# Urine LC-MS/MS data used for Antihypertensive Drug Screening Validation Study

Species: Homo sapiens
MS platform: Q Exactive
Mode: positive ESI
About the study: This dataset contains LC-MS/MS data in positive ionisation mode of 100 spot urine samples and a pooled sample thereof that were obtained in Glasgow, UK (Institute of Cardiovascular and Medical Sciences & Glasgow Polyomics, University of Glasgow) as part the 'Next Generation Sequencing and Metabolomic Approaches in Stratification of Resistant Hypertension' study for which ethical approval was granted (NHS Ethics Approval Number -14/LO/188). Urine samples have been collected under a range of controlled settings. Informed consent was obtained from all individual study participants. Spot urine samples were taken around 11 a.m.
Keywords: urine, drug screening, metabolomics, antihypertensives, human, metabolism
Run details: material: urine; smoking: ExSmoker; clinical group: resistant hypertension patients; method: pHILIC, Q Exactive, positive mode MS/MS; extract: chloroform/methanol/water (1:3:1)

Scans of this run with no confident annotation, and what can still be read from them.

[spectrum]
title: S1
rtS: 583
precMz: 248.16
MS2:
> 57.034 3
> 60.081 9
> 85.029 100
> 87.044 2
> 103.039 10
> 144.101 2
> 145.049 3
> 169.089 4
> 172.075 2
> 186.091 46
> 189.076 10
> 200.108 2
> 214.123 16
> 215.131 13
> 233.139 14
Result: Small ions: 103.039 C4H7O3+, 85.029 C4H5O2+, 60.081 C3H10N+. No confident formula. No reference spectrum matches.

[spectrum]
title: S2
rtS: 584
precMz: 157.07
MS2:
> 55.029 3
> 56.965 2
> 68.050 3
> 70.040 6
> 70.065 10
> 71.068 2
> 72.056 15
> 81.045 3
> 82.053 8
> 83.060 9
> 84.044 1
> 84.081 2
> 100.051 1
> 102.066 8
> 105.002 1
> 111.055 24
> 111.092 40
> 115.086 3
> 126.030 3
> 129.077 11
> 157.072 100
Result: Small ions: 102.066 C3H8N3O+, 83.060 C4H7N2+, 81.045 C4H5N2+, 72.056 C2H6N3+, 70.040 C2H4N3+. No confident formula. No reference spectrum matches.

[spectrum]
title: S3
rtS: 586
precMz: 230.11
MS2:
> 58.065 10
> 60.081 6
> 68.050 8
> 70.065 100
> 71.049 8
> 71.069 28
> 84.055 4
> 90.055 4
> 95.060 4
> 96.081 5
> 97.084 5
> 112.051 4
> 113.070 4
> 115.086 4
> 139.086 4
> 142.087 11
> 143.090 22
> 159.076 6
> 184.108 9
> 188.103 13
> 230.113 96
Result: Small ions: 71.049 C4H7O+, 70.065 C4H8N+, 60.081 C3H10N+, 58.065 C3H8N+. No confident formula. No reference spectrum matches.

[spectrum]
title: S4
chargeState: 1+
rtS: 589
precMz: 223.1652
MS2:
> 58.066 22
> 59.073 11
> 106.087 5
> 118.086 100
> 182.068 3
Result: Small ions: 118.086 C5H12NO2+, 58.066 C3H8N+. No confident formula. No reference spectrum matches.

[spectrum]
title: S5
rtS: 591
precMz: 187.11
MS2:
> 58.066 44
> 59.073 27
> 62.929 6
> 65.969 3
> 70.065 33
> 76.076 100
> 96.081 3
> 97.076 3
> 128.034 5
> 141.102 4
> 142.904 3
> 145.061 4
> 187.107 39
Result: Small ions: 58.066 C3H8N+. No confident formula. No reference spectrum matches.

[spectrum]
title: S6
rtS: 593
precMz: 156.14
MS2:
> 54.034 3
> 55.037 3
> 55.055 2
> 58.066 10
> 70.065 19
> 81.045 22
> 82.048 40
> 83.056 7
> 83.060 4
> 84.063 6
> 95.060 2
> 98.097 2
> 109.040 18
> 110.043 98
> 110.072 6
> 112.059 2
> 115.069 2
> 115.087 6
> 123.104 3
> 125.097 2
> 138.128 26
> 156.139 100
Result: Small ions: 138.128 C9H16N+, 70.065 C4H8N+, 58.066 C3H8N+. No confident formula. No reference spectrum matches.

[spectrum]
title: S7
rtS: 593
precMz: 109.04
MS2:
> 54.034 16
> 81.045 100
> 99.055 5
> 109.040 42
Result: Small ions: 81.045 C4H5N2+, 54.034 C3H4N+. No confident formula. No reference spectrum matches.

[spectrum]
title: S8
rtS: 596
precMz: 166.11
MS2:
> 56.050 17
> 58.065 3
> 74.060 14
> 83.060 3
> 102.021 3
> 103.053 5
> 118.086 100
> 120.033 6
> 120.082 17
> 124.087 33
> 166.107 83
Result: Small ions: 124.087 C6H10N3+. No confident formula. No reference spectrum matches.

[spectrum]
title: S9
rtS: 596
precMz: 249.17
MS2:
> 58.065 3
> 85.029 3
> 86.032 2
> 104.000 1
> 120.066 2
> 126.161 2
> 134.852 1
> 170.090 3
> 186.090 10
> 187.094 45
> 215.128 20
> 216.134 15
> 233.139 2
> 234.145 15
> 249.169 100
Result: Small ions: 58.065 C3H8N+. No confident formula. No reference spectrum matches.

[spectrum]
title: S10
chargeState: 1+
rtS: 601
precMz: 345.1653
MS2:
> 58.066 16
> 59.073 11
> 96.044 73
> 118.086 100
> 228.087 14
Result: Small ions: 118.086 C5H12NO2+, 96.044 C5H6NO+, 58.066 C3H8N+. No confident formula. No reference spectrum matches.

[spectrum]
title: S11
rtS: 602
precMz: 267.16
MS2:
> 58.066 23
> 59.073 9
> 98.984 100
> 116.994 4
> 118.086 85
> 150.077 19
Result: Small ions: 58.066 C3H8N+. No confident formula. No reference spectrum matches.

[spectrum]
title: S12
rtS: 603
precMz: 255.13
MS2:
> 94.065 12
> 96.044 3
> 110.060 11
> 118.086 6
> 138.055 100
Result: Small ions: 118.086 C5H12NO2+. No confident formula. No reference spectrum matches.

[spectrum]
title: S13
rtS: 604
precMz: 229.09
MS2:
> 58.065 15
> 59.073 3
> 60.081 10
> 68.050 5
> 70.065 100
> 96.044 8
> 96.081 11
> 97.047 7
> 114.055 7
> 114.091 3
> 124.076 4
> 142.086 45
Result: No confident formula. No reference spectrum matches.

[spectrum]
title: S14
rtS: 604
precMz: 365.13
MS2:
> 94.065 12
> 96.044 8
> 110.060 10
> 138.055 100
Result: Small ions: 138.055 C7H8NO2+, 110.060 C6H8NO+, 96.044 C5H6NO+, 94.065 C6H8N+. No confident formula. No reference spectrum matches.

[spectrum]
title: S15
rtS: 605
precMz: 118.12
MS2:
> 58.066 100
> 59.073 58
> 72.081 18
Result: Small ions: 72.081 C4H10N+, 58.066 C3H8N+. No confident formula. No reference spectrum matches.

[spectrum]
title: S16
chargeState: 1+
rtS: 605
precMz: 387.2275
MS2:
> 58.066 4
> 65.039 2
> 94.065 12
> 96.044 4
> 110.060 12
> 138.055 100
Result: Small ions: 138.055 C7H8NO2+, 110.060 C6H8NO+, 94.065 C6H8N+. No confident formula. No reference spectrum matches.

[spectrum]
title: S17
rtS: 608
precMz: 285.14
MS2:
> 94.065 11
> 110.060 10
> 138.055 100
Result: Small ions: 138.055 C7H8NO2+, 94.065 C6H8N+. No confident formula. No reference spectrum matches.

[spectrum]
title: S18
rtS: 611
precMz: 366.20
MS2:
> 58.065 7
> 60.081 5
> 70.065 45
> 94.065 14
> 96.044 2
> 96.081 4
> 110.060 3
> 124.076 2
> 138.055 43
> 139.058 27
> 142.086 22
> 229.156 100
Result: Small ions: 142.086 C7H12NO2+, 138.055 C7H8NO2+, 94.065 C6H8N+, 70.065 C4H8N+, 60.081 C3H10N+, 58.065 C3H8N+. No confident formula. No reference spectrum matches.

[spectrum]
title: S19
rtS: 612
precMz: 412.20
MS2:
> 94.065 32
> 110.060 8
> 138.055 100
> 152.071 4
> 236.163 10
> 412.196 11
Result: Small ions: 138.055 C7H8NO2+, 110.060 C6H8NO+, 94.065 C6H8N+. No confident formula. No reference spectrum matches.

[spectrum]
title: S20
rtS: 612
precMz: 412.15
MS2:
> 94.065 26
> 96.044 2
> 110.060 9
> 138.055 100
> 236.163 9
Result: Small ions: 138.055 C7H8NO2+, 110.060 C6H8NO+, 94.065 C6H8N+. No confident formula. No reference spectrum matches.

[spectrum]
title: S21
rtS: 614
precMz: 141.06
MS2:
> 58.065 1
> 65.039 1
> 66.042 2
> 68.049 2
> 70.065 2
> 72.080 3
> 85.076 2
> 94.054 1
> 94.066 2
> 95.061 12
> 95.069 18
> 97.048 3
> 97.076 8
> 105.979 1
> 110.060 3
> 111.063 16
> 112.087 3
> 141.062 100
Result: Small ions: 70.065 C4H8N+, 68.049 C4H6N+, 65.039 C5H5+. No confident formula. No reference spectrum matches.

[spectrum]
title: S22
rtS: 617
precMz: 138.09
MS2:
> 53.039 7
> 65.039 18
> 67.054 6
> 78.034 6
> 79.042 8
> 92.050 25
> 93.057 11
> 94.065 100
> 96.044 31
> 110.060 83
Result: Small ions: 110.060 C6H8NO+, 96.044 C5H6NO+, 94.065 C6H8N+, 92.050 C6H6N+, 78.034 C5H4N+, 67.054 C5H7+, 65.039 C5H5+, 53.039 C4H5+. No confident formula. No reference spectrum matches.
